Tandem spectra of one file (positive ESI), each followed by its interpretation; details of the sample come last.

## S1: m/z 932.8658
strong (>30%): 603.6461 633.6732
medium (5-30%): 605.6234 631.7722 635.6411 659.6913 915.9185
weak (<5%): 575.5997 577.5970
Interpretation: Composition C59H114NO6+; not identified further. This scan alone may not settle the call. It comes off at 29.4 min.

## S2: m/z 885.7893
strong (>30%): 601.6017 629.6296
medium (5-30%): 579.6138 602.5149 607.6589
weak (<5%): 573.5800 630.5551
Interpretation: Composition C55H106NaO6+; not identified further. This scan alone may not settle the call. It comes off at 29.5 min.

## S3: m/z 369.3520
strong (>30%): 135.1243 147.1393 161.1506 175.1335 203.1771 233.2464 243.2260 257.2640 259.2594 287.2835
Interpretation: Tentative composition C27H45+. This scan alone may not settle the call. Some main peaks are unassigned, so the spectrum may be mixed. It comes off at 29.5 min.

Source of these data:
Organism: Homo sapiens
Acquired on: LTQ Velos ETD
This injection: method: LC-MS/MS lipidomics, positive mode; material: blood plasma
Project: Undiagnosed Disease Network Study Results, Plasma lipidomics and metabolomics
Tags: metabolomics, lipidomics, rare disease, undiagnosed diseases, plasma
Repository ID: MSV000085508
